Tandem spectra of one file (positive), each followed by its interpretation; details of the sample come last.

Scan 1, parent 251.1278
above 25% of base peak: 83.049 [C5H7O+] / 95.086 [C7H11+] / 125.023 [C6H5O3+] / 139.039 [C7H7O3+] / 179.070 [C10H11O3+ (loss of C4H8O)] / 187.112 [C13H15O+ (loss of CH2O2 + H2O)] / 191.107 [C12H15O2+ (loss of C2H4O2)] / 201.055 / 205.086 [C12H13O3+ (loss of C2H6O)] / 205.122 [C13H17O2+ (loss of CH2O2)] / 233.081 / 233.117 [C14H17O3+ (loss of H2O)] / 251.127 [precursor]. below 25%: 81.070 [C6H9+] / 93.070 [C7H9+] / 105.070 [C8H9+] / 109.028 [C6H5O2+] / 117.070 [C9H9+] / 119.085 [C9H11+] / 133.065 [C9H9O+] / 145.065 [C10H9O+] / 145.101 [C11H13+] / 147.080 [C10H11O+] / 149.096 [C10H13O+] / 151.039 [C8H7O3+] / 155.034 [C7H7O4+ (loss of C7H12)] / 159.117 [C12H15+ (loss of C2H4O4)] / 161.096 [C11H13O+ (loss of C3H6O3)] / 173.060 [C11H9O2+ (loss of C3H10O2)] / 173.096 [C12H13O+ (loss of C2H6O3)] / 177.091 [C11H13O2+ (loss of C3H6O2)] / 189.091 [C12H13O2+ (loss of C2H6O2)] / 197.081 [C10H13O4+ (loss of C4H6)] / 207.102 [C12H15O3+ (loss of C2H4O)] / 209.117 [C12H17O3+ (loss of C2H2O)] / 215.107 [C14H15O2+ (loss of 2 H2O)].
Ion C14H19O4+, likely [M+H]+ of C14H18O4; structure open. This scan alone may not settle the call. Elutes at 4.1 min.

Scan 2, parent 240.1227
above 25% of base peak: 198.112 [C10H16NO3+ (loss of C2H2O)] / 221.081 / 223.096 [C12H15O4+ (loss of NH3)]. below 25%: 69.034 [C4H5O+] / 93.070 / 95.086 / 97.028 [C5H5O2+] / 107.085 / 111.044 [C6H7O2+] / 111.080 / 121.065 / 125.023 [C6H5O3+] / 125.060 / 135.080 / 139.039 / 139.075 / 142.050 / 147.044 [C9H7O2+ (loss of C3H11NO2)] / 149.096 / 153.091 [C9H13O2+ (loss of C3H5NO2)] / 161.096 / 163.074 / 167.107 / 179.107 [C11H15O2+ (loss of CH3NO2)] / 180.100 / 181.086 [C10H13O3+ (loss of C2H5NO)] / 193.086 / 199.116 / 205.085 / 221.117 / 222.084 / 223.132 / 224.100.
Ion formula C12H18NO4+; adduct and structure open. This scan alone may not settle the call. Elutes at 4.1 min.

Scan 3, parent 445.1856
above 25% of base peak: 107.049 [C7H7O+] / 168.102. below 25%: 95.086 [C7H11+] / 97.065 [C6H9O+] / 107.085 [C8H11+] / 109.065 [C7H9O+] / 119.086 [C9H11+] / 121.065 [C8H9O+] / 121.101 / 123.080 [C8H11O+] / 133.065 [C9H9O+] / 133.101 / 145.101 [C11H13+] / 150.091 / 157.101 [C12H13+] / 159.117 [C12H15+] / 161.096 [C11H13O+] / 173.133 [C13H17+] / 181.086 [C10H13O3+] / 183.117 [C14H15+] / 194.081 / 197.133 [C15H17+] / 201.127 [C14H17O+] / 203.107 [C13H15O2+] / 215.143 [C15H19O+] / 223.096 [C12H15O4+] / 243.138 [C16H19O2+] / 264.123 / 282.133 / 290.138 / 352.191 / 392.222 / 409.276 / 410.232 / 426.273 / 427.285.
Tentative composition C24H29O8+. Elutes at 4.1 min.

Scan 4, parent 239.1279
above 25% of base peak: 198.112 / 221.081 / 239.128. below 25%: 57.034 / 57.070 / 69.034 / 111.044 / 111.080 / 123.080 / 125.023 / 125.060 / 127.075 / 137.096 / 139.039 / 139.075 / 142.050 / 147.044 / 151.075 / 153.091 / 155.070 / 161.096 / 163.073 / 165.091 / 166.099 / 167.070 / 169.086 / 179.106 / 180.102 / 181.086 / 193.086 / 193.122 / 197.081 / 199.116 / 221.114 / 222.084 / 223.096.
Ion C13H19O4+, likely [M+H]+ of C13H18O4; structure open. Elutes at 4.1 min.

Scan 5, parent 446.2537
above 25% of base peak: 107.049 [C7H7O+] / 159.117 [C12H15+] / 168.102 [C9H14NO2+]. below 25%: 97.028 / 97.065 / 105.070 / 107.086 [C8H11+] / 108.052 / 109.065 [C7H9O+] / 119.086 [C9H11+] / 121.101 / 123.080 [C8H11O+] / 125.096 [C8H13O+] / 133.065 [C9H9O+] / 145.101 [C11H13+] / 149.096 / 150.091 [C9H12NO+] / 151.075 [C9H11O2+] / 157.101 [C12H13+] / 173.132 [C13H17+] / 183.117 [C14H15+] / 194.081 [C10H12NO3+] / 197.132 [C15H17+] / 201.127 [C14H17O+] / 215.143 [C15H19O+] / 243.138 [C16H19O2+] / 264.123 [C14H18NO4+] / 272.128 [C16H18NO3+] / 282.134 [C14H20NO5+] / 290.138 [C16H20NO4+] / 292.154 [C16H22NO4+] / 352.190 [C22H26NO3+ (loss of C3H10O3)] / 368.222 [C23H30NO3+ (loss of C2H6O3)] / 392.222 [C25H30NO3+ (loss of 3 H2O)] / 410.232 [C25H32NO4+ (loss of 2 H2O)] / 427.285.
Ion C25H36NO6+, likely [M+H]+ of C25H35NO6; structure open. Elutes at 4.1 min.

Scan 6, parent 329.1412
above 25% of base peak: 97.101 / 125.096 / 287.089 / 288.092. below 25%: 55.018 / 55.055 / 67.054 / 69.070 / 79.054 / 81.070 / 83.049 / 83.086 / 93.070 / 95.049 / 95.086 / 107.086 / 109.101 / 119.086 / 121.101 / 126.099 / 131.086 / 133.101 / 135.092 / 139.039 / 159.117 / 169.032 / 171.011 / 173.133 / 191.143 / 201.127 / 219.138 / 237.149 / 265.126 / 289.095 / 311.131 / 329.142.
Fragments with one fitting formula: 173.133 C13H17+, 159.117 C12H15+, 125.096 C8H13O+, 107.086 C8H11+, 97.101 C7H13+, 95.049 C6H7O+, 81.070 C6H9+, 79.054 C6H7+, 67.054 C5H7+, 55.055 C4H7+. Elutes at 4.1 min.

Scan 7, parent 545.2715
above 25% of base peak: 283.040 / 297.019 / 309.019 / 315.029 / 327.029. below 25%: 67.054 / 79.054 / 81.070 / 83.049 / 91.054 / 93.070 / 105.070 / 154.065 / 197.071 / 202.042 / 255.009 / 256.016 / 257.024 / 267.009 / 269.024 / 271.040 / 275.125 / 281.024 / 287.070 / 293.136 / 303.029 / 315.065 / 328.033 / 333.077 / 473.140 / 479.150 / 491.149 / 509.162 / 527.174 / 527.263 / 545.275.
Ion formula C28H42NaO9+; adduct and structure open. This scan alone may not settle the call. Elutes at 4.1 min.

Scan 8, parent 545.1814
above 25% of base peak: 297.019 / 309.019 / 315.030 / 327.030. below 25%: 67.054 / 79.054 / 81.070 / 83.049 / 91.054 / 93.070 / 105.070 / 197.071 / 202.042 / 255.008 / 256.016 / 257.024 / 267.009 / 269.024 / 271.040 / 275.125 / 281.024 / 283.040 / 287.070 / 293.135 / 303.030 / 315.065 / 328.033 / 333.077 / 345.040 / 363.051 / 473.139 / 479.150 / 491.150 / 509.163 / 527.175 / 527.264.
Fragments with one fitting formula: 105.070 C8H9+, 93.070 C7H9+, 91.054 C7H7+, 83.049 C5H7O+, 81.070 C6H9+, 79.054 C6H7+, 67.054 C5H7+. Elutes at 4.1 min.

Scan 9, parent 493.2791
above 25% of base peak: 85.065 [C5H9O+] / 107.049 [C7H7O+] / 113.060 [C6H9O2+] / 121.065 [C8H9O+] / 279.138 / 297.149 / 315.159 [C19H23O4+] / 417.227 [C24H33O6+ (loss of C3H8O2)] / 439.295 / 475.268 [C27H39O7+ (loss of H2O)] / 493.280 [precursor]. below 25%: 67.054 [C5H7+] / 81.070 [C6H9+] / 93.070 [C7H9+] / 95.049 [C6H7O+] / 95.086 [C7H11+] / 107.086 [C8H11+] / 109.065 [C7H9O+] / 123.080 [C8H11O+] / 123.117 [C9H15+] / 149.096 [C10H13O+] / 159.080 [C11H11O+] / 163.075 [C10H11O2+] / 168.102 / 177.091 [C11H13O2+] / 237.128 [C17H17O+] / 251.143 [C18H19O+] / 269.154 [C18H21O2+] / 309.185 / 311.016 / 329.027 / 421.230 / 439.241 / 457.253 / 457.298 / 476.275 [C27H40O7+•].
Ion C27H41O8+, likely [M+H]+ of C27H40O8; structure open. Likely class: Steroids and steroid derivatives. Elutes at 4.1 min.

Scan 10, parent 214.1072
above 25% of base peak: 172.097 [C8H14NO3+ (loss of C2H2O)]. below 25%: 56.965 / 57.070 [C4H9+] / 69.070 / 81.070 [C6H9+] / 85.065 [C5H9O+] / 86.096 [C5H12N+] / 93.070 [C7H9+] / 95.086 [C7H11+] / 105.034 / 107.086 / 111.080 / 113.060 [C6H9O2+] / 135.117 / 137.096 / 139.040 / 140.033 / 148.046 / 149.036 / 149.096 / 151.112 / 157.052 / 157.065 / 158.041 / 161.035 / 165.091 / 169.101 / 170.041 / 173.098 / 177.091 / 179.046 / 193.057 / 195.101 / 196.096 / 203.107 / 214.107 [precursor].
Ion C10H16NO4+, likely [M+H]+ of C10H15NO4; structure open. Elutes at 4.1 min.

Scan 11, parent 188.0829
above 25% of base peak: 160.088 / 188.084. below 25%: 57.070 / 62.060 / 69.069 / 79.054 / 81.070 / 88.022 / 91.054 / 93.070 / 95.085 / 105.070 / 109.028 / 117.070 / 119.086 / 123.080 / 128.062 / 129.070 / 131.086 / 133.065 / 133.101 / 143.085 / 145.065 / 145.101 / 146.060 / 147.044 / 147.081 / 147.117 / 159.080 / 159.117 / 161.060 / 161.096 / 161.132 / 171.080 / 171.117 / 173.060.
Mass differences fit CO to 160.088. Fragments with one fitting formula: 146.060 C9H8NO+, 143.085 C11H11+, 131.086 C10H11+, 129.070 C10H9+, 123.080 C8H11O+, 119.086 C9H11+, 117.070 C9H9+, 109.028 C6H5O2+, 105.070 C8H9+, 91.054 C7H7+, 81.070 C6H9+, 62.060 C2H8NO+, 57.070 C4H9+. Elutes at 4.1 min.

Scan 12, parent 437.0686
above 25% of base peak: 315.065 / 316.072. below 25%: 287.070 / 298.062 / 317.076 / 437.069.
Ranked ion formulas (unconfirmed): C15H21N2O9S2+ 0.16. Elutes at 4.1 min.

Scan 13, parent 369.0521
above 25% of base peak: 351.042 [C20H12ClO4+ (loss of H2O)] / 369.052 [precursor]. below 25%: 159.080 / 315.065 [C20H11O4+ (loss of H3ClO)] / 323.047 [C19H12ClO3+ (loss of CH2O2)] / 325.026 [C18H10ClO4+ (loss of C2H4O)] / 333.032 [C20H10ClO3+ (loss of 2 H2O)] / 337.044 / 352.045.
Ion C20H14ClO5+, likely [M+H]+ of C20H13ClO5; structure open. Elutes at 4.1 min.
Possible structures for C20H13ClO5 [M+H]+ (probability): Altertromin B, O=C1C=Cc2c3c4c(c(O)ccc4c4ccc(O)c1c24)C(O)C(Cl)C3O 0.22; something else 0.78

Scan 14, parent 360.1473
above 25% of base peak: 81.070 [C6H9+] / 109.028 [C6H5O2+] / 123.080 [C8H11O+] / 155.034 [C7H7O4+] / 176.034 [C9H6NO3+] / 177.055 [C10H9O3+] / 233.117 [C14H17O3+] / 251.128 [C14H19O4+] / 325.110 [C16H21O5S+ (loss of H2O + NH3)]. below 25%: 67.054 [C5H7+] / 79.054 [C6H7+] / 91.054 [C7H7+] / 93.070 [C7H9+] / 95.086 [C7H11+] / 99.044 [C5H7O2+] / 105.070 [C8H9+] / 107.049 [C7H7O+] / 111.044 [C6H7O2+] / 119.086 [C9H11+] / 127.039 [C6H7O3+] / 133.101 / 135.044 [C8H7O2+] / 139.039 [C7H7O3+] / 145.028 [C9H5O2+] / 153.055 [C8H9O3+] / 165.055 [C9H9O3+] / 175.050 / 177.038 / 177.089 / 179.107 [C11H15O2+] / 188.071 [C11H10NO2+] / 207.100 / 297.115 [C15H21O4S+ (loss of CH5NO2)] / 297.196 / 324.158 / 341.185.
Tentative composition C16H26NO6S+. Elutes at 4.1 min.

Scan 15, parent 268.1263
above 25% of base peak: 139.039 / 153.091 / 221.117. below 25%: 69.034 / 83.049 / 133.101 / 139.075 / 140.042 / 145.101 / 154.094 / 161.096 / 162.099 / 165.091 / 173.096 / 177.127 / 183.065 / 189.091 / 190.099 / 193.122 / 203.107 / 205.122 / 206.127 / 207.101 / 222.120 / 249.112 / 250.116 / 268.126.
Fragments with one fitting formula: 83.049 C5H7O+, 69.034 C4H5O+. Elutes at 4.1 min.

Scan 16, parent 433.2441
above 25% of base peak: 58.065 [C3H8N+] / 107.049 [C7H7O+] / 160.076 [C10H10NO+] / 168.102 [C9H14NO2+] / 214.119 [C9H16N3O3+] / 238.155 [C12H20N3O2+] / 415.233 [C22H31N4O4+ (loss of H2O)]. below 25%: 81.070 [C6H9+] / 86.096 [C5H12N+] / 95.049 [C6H7O+] / 95.086 [C7H11+] / 107.086 [C8H11+] / 108.052 / 115.087 [C5H11N2O+] / 119.086 [C9H11+] / 132.081 [C9H10N+] / 133.065 [C9H9O+] / 134.097 [C9H12N+] / 141.066 [C6H9N2O2+] / 143.082 [C6H11N2O2+] / 145.101 [C11H13+] / 150.091 [C9H12NO+] / 159.117 [C12H15+] / 169.061 [C7H9N2O3+] / 171.149 [C9H19N2O+] / 187.112 [C13H15O+] / 199.144 [C10H19N2O2+] / 203.107 [C13H15O2+] / 210.160 [C11H20N3O+] / 217.097 [C12H13N2O2+] / 224.140 [C11H18N3O2+] / 302.150 [C16H20N3O3+] / 312.171 [C18H22N3O2+] / 327.203 [C15H27N4O4+] / 414.228 / 416.244.
Ion C22H33N4O5+, likely [M+H]+ of C22H32N4O5; structure open. Likely class: Carboxylic acids and derivatives. This scan alone may not settle the call. Elutes at 4.1 min.
Possible structures for C22H32N4O5 [M+H]+ (probability): CC(C)CC1NC(=O)C(C)N(C)C(=O)CNC(=O)C(C(O)c2ccccc2)N(C)C1=O 0.34; CC(C)CC1NC(=O)CNC(=O)C(C)N(C)C(=O)C(C(O)c2ccccc2)N(C)C1=O 0.04; something else 0.62

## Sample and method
Organism or sample type: Alternaria
Instrument: Q Exactive
This injection: extract: ethyl acetate; material: fungal culture extract; time: 3 weeks; method: C18 reverse phase, positive ESI, Q Exactive
Study: Chemical and Genetic Fungal Diversity
Tags: LCMS, ALTERNARIA
